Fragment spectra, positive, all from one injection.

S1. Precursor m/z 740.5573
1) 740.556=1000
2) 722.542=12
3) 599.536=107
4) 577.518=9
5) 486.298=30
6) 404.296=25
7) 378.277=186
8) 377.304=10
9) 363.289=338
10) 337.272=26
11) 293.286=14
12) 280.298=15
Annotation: Ion formula probably C42H79NO7P+. Observed at 429 s.
Assigned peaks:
- 337.272 C21H37O3+
- 363.289 C23H39O3+
- 404.296 C28H38NO+
- 486.298 C25H45NO6P+
- 599.536 C40H71O3+
- 740.556 precursor

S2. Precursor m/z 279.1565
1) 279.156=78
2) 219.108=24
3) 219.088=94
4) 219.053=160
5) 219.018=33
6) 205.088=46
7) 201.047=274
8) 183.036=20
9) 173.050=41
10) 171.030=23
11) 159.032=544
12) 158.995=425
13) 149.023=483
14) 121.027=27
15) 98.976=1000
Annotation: Probably not a sample metabolite as such: calcium adduct ion, CaC10H27N2O4+. Confidence 0.73. Observed at 436 s.

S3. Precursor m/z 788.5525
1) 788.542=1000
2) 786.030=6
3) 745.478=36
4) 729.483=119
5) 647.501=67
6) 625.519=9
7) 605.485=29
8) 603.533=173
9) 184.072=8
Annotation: Likely the lipid PC O-36:5 (C44H80NO7P, [M+Na]+). This ion alone may not settle the call. Confidence 0.87. Observed at 392 s.
Assigned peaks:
- 729.483 C41H71NaO7P+ (loss of C3H9N)

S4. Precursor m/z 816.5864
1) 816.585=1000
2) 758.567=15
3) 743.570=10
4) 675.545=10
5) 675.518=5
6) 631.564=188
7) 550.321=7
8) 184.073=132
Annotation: Ion formula probably C46H84NNaO7P+. Class: Glycerophospholipids. This scan alone may not settle the call. Confidence 0.71. Observed at 389 s.

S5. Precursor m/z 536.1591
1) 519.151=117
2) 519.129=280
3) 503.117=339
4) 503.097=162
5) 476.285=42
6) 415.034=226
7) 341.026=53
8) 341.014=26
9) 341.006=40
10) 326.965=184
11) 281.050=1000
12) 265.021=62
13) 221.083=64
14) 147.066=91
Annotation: Likely siloxane background ion. Confidence 0.95. Observed at 420 s.

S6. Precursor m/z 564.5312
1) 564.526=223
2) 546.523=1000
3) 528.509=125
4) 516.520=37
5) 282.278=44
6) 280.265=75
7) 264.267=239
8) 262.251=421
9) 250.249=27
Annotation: A weak lead: Cer 36:2;O2, C36H69NO3, [M+H]+. Confidence 0.58. Observed at 424 s.
Assigned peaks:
- 262.251 C18H32N+
- 264.267 C18H34N+
- 282.278 C18H36NO+
- 546.523 C36H68NO2+ (loss of H2O)

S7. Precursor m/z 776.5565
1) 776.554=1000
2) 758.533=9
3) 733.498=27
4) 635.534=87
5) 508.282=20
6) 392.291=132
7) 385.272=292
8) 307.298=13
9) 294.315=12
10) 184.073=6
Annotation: A weak lead: PE O-40:7, C45H78NO7P, [M+H]+. Confidence 0.51. Observed at 431 s.
Assigned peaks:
- 294.315 C20H40N+
- 307.298 C21H39O+
- 392.291 C20H43NO4P+
- 508.282 C27H43NO6P+
- 776.554 precursor

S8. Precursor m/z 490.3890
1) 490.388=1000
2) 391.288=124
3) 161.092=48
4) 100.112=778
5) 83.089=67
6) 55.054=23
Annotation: Likely formula C30H51NO4 ([M+H]+, ion C30H52NO4+). Confidence 0.87. Observed at 441 s.
Assigned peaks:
- 100.112 C6H14N+
- 490.388 precursor

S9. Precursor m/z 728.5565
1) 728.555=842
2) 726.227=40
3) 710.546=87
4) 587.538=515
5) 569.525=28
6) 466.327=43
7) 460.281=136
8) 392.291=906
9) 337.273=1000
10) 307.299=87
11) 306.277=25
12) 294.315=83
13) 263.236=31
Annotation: A weak lead: PE O-36:3, C41H78NO7P, [M+H]+. Confidence 0.52. Observed at 437 s.
Assigned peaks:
- 294.315 C20H40N+
- 307.299 C21H39O+
- 337.273 C21H37O3+
- 392.291 C20H43NO4P+
- 460.281 C23H43NO6P+
- 466.327 C23H49NO6P+
- 587.538 C39H71O3+
- 710.546 C41H77NO6P+ (loss of H2O)
- 728.555 precursor

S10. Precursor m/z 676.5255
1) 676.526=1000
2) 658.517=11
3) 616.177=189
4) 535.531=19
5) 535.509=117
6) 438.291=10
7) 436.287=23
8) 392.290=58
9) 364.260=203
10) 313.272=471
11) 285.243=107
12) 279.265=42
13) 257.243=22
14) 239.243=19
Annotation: A weak lead: PE O-32:1, C37H74NO7P, [M+H]+. Confidence 0.61. Observed at 424 s.
Assigned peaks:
- 285.243 C17H33O3+
- 313.272 C19H37O3+
- 364.260 C18H39NO4P+
- 392.290 C20H43NO4P+
- 535.509 C35H67O3+
- 676.526 precursor

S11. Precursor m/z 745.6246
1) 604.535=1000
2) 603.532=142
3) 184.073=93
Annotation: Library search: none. Candidate ion formulas, none certain: C42H85N2O8+, score 0.09. Observed at 418 s.

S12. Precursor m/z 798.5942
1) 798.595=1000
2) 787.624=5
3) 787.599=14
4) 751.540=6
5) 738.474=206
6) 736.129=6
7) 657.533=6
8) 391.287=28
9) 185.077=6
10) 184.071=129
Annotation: Ion formula probably C45H85NO8P+. This scan alone may not settle the call. Observed at 405 s.

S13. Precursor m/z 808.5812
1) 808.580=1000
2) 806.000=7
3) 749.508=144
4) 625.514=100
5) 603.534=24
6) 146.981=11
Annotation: Ion formula probably C44H84NNaO8P+. Confidence 0.64. Observed at 412 s.
Assigned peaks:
- 146.981 C2H5NaO4P+
- 749.508 C41H75NaO8P+ (loss of C3H9N)
- 808.580 precursor

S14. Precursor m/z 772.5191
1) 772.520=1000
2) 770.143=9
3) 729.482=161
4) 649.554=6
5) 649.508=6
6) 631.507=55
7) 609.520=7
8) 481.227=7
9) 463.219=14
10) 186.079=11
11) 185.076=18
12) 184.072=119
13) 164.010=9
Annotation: Ion formula probably C43H76NNaO7P+. Confidence 0.79. Observed at 409 s.
Assigned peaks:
- 463.219 C23H37NaO6P+
- 729.482 C41H71NaO7P+ (loss of C2H5N)
- 772.520 precursor

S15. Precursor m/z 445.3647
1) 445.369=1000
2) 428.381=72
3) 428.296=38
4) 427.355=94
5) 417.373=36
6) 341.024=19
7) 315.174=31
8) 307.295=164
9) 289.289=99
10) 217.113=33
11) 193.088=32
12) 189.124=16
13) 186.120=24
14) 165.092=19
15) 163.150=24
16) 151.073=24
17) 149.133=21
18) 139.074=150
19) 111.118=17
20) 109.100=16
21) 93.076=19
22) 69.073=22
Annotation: Composition C29H49O3+; not identified further. This scan alone may not settle the call. Observed at 423 s.

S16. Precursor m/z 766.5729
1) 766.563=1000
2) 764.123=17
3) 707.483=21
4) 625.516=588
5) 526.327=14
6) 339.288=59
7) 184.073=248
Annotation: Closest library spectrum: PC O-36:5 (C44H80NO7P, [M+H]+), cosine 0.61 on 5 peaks; too weak to name it. Formula: undetermined. Observed at 391 s.

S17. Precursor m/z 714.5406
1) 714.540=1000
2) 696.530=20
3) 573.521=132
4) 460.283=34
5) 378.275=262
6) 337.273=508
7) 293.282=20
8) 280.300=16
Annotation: Ion formula probably C40H77NO7P+. Observed at 415 s.
Assigned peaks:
- 337.273 C21H37O3+
- 378.275 C19H41NO4P+
- 460.283 C23H43NO6P+
- 573.521 C38H69O3+
- 696.530 C40H75NO6P+ (loss of H2O)
- 714.540 precursor

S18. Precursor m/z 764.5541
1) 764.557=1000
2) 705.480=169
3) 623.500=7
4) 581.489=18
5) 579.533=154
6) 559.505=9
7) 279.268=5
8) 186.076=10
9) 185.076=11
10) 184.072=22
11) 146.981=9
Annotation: Likely the lipid PC O-34:3 (C42H80NO7P, [M+Na]+). This ion alone may not settle the call. Confidence 0.76. Observed at 394 s.
Assigned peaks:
- 146.981 C2H5NaO4P+
- 186.076 C8H12NO4+
- 705.480 C39H71NaO7P+ (loss of C3H9N)
- 764.557 precursor

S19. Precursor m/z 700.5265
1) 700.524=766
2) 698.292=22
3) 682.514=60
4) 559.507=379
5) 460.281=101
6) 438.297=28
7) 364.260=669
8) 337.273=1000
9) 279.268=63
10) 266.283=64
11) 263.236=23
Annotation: A weak lead: PE O-34:3, C39H74NO7P, [M+H]+. Confidence 0.58. Observed at 400 s.
Assigned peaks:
- 266.283 C18H36N+
- 279.268 C19H35O+
- 337.273 C21H37O3+
- 364.260 C18H39NO4P+
- 460.281 C23H43NO6P+
- 559.507 C37H67O3+
- 682.514 C39H73NO6P+ (loss of H2O)
- 700.524 precursor

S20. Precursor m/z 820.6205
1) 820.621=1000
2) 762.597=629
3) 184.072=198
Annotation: Ion formula probably C48H87NO7P+. This scan alone may not settle the call. Observed at 422 s.

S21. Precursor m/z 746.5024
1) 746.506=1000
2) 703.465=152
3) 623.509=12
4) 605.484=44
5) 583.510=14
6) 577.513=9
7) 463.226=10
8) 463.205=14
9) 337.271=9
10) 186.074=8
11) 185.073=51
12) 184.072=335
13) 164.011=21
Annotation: Ion formula probably C41H74NNaO7P+. Class: Glycerophospholipids. Confidence 0.72. Observed at 404 s.
Assigned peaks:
- 583.510 C39H67O3+
- 703.465 C39H69NaO7P+ (loss of C2H5N)
- 746.506 precursor

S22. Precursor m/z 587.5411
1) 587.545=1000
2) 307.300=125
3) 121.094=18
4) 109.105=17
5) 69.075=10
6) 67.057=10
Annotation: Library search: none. Candidate ion formulas, none certain: C39H71O3+, score 0.16. Observed at 441 s.

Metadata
Source given for the study: Homo sapiens
Study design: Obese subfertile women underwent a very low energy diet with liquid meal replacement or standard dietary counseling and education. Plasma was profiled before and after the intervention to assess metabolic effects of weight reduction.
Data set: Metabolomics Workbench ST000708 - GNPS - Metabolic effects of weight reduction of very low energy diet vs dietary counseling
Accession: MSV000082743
